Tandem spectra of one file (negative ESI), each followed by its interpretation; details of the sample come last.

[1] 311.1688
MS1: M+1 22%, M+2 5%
54.059:5 125.043:6[C7H9S-] 183.012:44[C8H7O3S-] 184.020:7[C8H8O3S-•] 311.168:100[precursor]
-> Ion formula probably C17H27O3S-. Likely class: Benzene and substituted derivatives. Observed at 1227 s. Energy setting: 35.
Candidates for C17H28O3S [M-H]-, with the chance of each: 4-undecan-3-ylbenzenesulfonic acid, CCCCCCCCC(CC)c1ccc(S(=O)(=O)O)cc1 (18%); 4-undecylbenzenesulfonic acid, CCCCCCCCCCCc1ccc(S(=O)(=O)O)cc1 (11%); C11-LAS, CCCCCCC(CCCC)c1ccc(S(=O)(=O)O)cc1 (8%); 4-undecan-2-ylbenzenesulfonic acid, CCCCCCCCCC(C)c1ccc(S(=O)(=O)O)cc1 (4%); other (59%)

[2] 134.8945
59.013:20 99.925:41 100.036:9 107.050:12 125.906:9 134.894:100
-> Unassigned. The spectrum may be mixed. Observed at 1225 s. Energy setting: 35.

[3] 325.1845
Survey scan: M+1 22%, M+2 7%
50.003:6 59.014:6[C2H3O2-] 85.053:6 93.877:6 134.046:10 183.012:54[C8H7O3S-] 233.170:6 325.184:100[precursor]
-> [M-H]- of C18H30O3S; a weak lead is Dodecylbenzenesulfonic acid, CCCCCCCCCCCCc1ccc(S(=O)(=O)O)cc1 or something close to it. Likely class: Benzene and substituted derivatives. A better scan would help confirm this. Observed at 1225 s. Energy setting: 35.
Candidates for C18H30O3S [M-H]-, with the chance of each: Dodecylbenzenesulfonic acid, CCCCCCCCCCCCc1ccc(S(=O)(=O)O)cc1 (38%); 4-dodecan-3-ylbenzenesulfonic acid, CCCCCCCCCC(CC)c1ccc(S(=O)(=O)O)cc1 (7%); 3-dodecylbenzenesulfonic acid, CCCCCCCCCCCCc1cccc(S(=O)(=O)O)c1 (4%); other (51%)

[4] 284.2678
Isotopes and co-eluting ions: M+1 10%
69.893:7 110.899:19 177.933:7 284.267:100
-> Ion formula probably C18H35O2-. The selected precursor is its M+1 isotope peak. Observed at 1223 s. Energy setting: 35.

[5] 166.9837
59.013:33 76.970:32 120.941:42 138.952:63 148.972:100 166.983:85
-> Likely inorganic or metal-containing ion. Observed at 1226 s. Energy setting: 35.

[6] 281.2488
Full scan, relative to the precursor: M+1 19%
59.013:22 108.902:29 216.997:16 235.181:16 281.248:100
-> Ion formula probably C18H33O2-. A better scan would help confirm this. Observed at 1227 s. Energy setting: 35.

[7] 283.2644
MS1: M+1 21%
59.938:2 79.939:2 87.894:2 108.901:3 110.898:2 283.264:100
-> Ion formula probably C18H35O2-. A better scan would help confirm this. Observed at 1228 s. Energy setting: 35.

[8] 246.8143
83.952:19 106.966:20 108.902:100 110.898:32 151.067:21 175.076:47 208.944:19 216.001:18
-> Likely inorganic or metal-containing ion. A better scan would help confirm this. The spectrum may be mixed. Observed at 1227 s. Energy setting: 35.

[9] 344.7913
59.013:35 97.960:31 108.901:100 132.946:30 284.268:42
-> Likely inorganic or metal-containing ion. Observed at 1224 s. Energy setting: 35.

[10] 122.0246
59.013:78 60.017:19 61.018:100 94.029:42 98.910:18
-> Ion C6H4NO2-, likely [M-H]- of C6H5NO2; structure open. Observed at 1229 s. Energy setting: 35.

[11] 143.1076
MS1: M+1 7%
59.013:100[C2H3O2- loss of C6H12] 80.916:6 83.030:3 114.012:4 143.107:76[precursor]
-> Ion C8H15O2-, likely [M-H]- of C8H16O2; structure open. Observed at 1226 s. Energy setting: 35.
Candidates for C8H16O2 [M-H]-, with the chance of each: Hexyl acetate, CCCCCCOC(C)=O (25%); other (75%)

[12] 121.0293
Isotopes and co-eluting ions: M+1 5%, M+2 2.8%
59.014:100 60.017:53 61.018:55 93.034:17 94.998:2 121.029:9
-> Ion C7H5O2-, likely [M-H]- of C7H6O2; structure open. Observed at 1225 s. Energy setting: 35.

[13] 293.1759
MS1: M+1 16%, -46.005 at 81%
55.926:17 56.031:15 63.064:14 93.108:13 108.113:15 165.053:16 220.146:47[C14H20O2-•] 221.154:100[C14H21O2- loss of C3H4O2] 236.105:62[C13H16O4-•] 256.114:13
-> Ion formula C17H25O4-; adduct and structure open. A better scan would help confirm this. Observed at 1225 s. Energy setting: 35.

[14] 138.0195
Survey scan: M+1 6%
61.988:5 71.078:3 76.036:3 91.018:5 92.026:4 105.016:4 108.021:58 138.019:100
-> Ion C6H4NO3-, likely [M-H]- of C6H5NO3; structure open. Observed at 1224 s. Energy setting: 35.

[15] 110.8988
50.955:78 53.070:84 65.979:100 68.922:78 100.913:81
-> Likely inorganic or metal-containing ion. Observed at 1228 s. Energy setting: 35.

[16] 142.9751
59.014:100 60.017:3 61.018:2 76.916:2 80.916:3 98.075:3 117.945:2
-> Ion formula probably C2H4ClO5-. This ion alone may not settle the call. The spectrum may be mixed. Observed at 1228 s. Energy setting: 35.

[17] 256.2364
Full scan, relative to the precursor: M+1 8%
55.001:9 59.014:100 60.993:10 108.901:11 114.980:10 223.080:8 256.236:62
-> Ion C16H31O2-, likely [M-H]- of C16H32O2; structure open. The selected precursor is its M+1 isotope peak. Observed at 1226 s. Energy setting: 35.

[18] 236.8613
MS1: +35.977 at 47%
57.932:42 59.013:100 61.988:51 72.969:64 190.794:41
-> Likely inorganic or metal-containing ion. Observed at 1227 s. Energy setting: 35.

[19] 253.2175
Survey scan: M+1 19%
50.011:13 59.013:28[C2H3O2-] 163.212:14 253.217:100[precursor]
-> Ion formula probably C16H29O2-. A better scan would help confirm this. Observed at 1227 s. Energy setting: 35.
Candidates for C16H30O2 [M-H]-, with the chance of each: 11Z-Tetradecenyl acetate, CCC=CCCCCCCCCCCOC(C)=O (20%); 12-methyltridec-11-enyl acetate, CC(=O)OCCCCCCCCCCC=C(C)C (3%); other (77%)

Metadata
Sample origin: Vibrio cholerae
MS platform: Thermo Fusion Orbitrap
Material: bacterial cells
Strain: N16961 background
Genotype: wild type
Method: hilic neg
Sample metadata: sample source: Bacterial origin
Data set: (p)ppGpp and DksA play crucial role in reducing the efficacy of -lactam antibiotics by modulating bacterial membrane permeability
